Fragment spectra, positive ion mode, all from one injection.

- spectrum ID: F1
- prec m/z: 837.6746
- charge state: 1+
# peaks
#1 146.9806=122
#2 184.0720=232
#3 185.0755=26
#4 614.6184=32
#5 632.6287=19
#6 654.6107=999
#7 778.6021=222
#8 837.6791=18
Probably SM 42:1;O2, C47H95N2O6P, as [M+Na]+. Retention time: 58.4 min.
Annotated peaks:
837.6791 precursor
778.6021 C44H86NNaO6P+
146.9806 C2H5NaO4P+

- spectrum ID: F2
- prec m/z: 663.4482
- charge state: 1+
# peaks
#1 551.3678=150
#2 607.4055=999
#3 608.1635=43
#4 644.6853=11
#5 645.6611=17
Composition C42H64O4P+; not identified further. This scan alone may not settle the call. Retention time: 58.5 min.

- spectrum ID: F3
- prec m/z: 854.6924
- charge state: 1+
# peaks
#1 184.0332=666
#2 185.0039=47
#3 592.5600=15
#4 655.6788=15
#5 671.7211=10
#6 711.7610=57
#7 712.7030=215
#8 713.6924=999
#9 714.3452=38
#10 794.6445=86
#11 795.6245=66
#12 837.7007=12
C50H97NO7P+; most likely C50H96NO7P as [M+H]+. No structure assigned. This scan alone may not settle the call. Retention time: 58.6 min.

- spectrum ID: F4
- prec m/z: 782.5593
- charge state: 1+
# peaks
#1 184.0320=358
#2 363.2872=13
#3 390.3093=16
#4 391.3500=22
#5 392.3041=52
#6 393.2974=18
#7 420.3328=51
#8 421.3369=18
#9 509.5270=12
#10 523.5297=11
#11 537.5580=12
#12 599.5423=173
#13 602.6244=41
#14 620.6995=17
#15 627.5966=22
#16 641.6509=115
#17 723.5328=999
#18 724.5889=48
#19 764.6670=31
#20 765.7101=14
Composition C42H82NNaO8P+; not identified further. This scan alone may not settle the call. Retention time: 58.7 min.

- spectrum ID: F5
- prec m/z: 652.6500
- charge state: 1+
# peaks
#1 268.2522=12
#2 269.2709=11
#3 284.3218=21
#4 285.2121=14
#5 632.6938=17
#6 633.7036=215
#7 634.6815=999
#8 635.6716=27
Likely inorganic or metal-containing ion. Retention time: 58.8 min.

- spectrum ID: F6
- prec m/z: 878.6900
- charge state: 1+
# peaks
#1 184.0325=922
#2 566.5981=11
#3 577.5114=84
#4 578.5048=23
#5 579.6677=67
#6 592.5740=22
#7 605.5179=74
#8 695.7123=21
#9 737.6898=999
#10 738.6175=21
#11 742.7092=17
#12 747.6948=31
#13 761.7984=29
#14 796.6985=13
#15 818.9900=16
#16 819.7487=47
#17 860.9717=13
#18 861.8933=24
Tentative composition C52H97NO7P+. This scan alone may not settle the call. Retention time: 58.8 min.
Annotated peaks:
737.6898 C47H94O3P+

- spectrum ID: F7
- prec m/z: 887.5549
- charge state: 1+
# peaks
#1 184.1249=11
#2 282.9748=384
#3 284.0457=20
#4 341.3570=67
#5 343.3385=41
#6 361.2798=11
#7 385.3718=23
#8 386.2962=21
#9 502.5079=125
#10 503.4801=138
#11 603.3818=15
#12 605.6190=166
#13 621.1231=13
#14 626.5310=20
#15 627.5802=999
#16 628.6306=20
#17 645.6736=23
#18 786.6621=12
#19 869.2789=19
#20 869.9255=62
C47H84O13P+; most likely C47H83O13P as [M+H]+. No structure assigned. This scan alone may not settle the call. Retention time: 59.0 min.
Annotated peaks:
605.6190 C41H81O2+
503.4801 C34H63O2+

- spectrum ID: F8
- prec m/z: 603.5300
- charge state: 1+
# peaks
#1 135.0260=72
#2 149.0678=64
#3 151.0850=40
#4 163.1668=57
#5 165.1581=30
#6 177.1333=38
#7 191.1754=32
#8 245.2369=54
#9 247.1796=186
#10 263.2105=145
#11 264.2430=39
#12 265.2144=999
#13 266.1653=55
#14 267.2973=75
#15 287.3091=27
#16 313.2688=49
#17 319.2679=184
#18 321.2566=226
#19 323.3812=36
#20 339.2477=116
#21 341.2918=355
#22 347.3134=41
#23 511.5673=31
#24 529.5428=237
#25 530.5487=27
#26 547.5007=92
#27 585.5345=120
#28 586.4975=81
Composition C39H71O4+; not identified further. This scan alone may not settle the call. Retention time: 59.0 min.

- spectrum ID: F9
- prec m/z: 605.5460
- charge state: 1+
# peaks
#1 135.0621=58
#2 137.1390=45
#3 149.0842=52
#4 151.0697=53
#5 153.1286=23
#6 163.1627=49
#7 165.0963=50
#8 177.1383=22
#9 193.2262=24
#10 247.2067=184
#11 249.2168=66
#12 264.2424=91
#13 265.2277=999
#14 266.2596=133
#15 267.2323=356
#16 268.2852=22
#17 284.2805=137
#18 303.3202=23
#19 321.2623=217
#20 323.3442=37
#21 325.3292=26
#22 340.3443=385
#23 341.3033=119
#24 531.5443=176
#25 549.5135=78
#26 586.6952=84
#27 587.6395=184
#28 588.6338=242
Composition C39H73O4+; not identified further. This scan alone may not settle the call. Retention time: 59.2 min.

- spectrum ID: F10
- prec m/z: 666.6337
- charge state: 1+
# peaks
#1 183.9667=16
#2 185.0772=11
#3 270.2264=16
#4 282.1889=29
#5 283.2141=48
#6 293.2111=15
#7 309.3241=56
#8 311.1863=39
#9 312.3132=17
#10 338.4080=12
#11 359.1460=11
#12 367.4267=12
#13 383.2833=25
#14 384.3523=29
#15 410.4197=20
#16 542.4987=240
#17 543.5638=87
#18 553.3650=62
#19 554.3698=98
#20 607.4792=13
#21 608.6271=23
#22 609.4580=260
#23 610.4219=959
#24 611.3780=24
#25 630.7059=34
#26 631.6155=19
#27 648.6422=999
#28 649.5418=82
Tentative composition C42H84NO4+. Much of the strong signal is not assigned to this ion. Retention time: 59.4 min.

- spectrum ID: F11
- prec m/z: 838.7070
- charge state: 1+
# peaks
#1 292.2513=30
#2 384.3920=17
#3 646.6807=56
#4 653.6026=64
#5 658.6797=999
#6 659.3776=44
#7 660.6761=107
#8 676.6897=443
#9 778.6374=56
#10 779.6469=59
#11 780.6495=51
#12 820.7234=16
C50H96NO8+; most likely C50H95NO8 as [M+H]+. No structure assigned. Likely class: Sphingolipids. This scan alone may not settle the call. Retention time: 59.9 min.
Annotated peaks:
676.6897 C45H90NO2+
658.6797 C45H88NO+
653.6026 C41H81O5+
646.6807 C44H88NO+

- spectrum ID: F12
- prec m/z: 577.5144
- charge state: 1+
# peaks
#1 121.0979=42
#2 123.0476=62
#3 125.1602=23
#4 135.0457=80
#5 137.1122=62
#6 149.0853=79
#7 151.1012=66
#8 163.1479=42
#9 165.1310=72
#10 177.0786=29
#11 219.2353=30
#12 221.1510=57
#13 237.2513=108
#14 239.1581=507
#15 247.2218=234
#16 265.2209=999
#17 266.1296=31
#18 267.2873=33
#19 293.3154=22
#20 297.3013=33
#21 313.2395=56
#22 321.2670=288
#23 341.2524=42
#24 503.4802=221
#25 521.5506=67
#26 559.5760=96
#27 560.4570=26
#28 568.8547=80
Tentative composition C37H69O4+. This scan alone may not settle the call. Retention time: 60.0 min.

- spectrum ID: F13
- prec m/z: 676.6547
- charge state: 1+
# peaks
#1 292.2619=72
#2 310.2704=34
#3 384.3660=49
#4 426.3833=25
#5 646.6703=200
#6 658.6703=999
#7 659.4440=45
Tentative composition C44H86NO3+. Much of the strong signal is not assigned to this ion. Retention time: 60.1 min.

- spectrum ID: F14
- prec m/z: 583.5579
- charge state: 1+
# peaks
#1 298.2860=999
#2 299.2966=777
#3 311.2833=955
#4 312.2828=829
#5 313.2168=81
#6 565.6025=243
Tentative composition C37H75O4+. This scan alone may not settle the call. Retention time: 60.2 min.

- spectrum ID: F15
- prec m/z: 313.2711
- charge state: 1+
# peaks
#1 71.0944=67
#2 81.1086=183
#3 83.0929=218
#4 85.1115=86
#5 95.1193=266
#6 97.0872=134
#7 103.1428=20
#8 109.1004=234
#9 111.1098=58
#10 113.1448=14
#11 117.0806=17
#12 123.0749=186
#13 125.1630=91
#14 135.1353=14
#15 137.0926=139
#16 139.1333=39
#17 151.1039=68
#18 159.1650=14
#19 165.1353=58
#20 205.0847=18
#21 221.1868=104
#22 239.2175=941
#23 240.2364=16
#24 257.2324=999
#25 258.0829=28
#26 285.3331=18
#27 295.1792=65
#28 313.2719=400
Tentative composition C19H37O3+. This scan alone may not settle the call. Much of the strong signal is not assigned to this ion. Retention time: 60.3 min.

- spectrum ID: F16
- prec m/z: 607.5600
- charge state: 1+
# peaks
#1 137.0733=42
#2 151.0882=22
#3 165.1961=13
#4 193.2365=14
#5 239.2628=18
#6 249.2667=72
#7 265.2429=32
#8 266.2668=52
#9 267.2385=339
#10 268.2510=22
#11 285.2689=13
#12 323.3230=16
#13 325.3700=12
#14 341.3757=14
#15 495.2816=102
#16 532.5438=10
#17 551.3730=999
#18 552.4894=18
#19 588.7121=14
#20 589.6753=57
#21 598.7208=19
Composition C39H75O4+; not identified further. This scan alone may not settle the call. Retention time: 60.4 min.

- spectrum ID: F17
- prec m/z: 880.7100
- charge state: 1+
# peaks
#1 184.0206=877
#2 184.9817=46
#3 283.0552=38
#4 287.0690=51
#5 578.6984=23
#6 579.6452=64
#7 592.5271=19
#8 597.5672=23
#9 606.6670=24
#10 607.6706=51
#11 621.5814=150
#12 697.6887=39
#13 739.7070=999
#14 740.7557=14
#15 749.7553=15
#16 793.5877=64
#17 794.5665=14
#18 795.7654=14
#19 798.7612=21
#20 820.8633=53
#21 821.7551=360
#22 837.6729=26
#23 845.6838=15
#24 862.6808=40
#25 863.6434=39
Tentative composition C52H99NO7P+. This scan alone may not settle the call. Retention time: 60.5 min.

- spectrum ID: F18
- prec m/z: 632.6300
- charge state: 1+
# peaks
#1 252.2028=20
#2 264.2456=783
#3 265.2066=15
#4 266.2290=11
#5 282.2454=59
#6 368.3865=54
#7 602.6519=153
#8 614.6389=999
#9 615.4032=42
Composition C42H82NO2+; not identified further. This scan alone may not settle the call. Much of the strong signal is not assigned to this ion. Retention time: 60.6 min.

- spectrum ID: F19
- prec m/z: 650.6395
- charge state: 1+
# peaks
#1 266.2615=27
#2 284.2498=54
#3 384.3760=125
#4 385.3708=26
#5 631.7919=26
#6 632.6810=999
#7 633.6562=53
Tentative composition C42H84NO3+. This scan alone may not settle the call. Retention time: 60.7 min.

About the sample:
Sample origin: Homo sapiens
MS platform: LTQ Orbitrap Velos
Preparation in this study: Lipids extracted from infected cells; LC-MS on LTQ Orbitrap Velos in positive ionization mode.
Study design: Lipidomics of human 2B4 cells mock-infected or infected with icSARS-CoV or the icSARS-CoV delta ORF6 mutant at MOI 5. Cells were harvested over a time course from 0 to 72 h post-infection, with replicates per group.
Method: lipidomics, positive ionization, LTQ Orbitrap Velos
Time: 60 h post-infection
Dose: MOI 5
Treatment: icSARS-CoV delta ORF6 mutant infection
Strain: 2B4
Material: cells
Dataset: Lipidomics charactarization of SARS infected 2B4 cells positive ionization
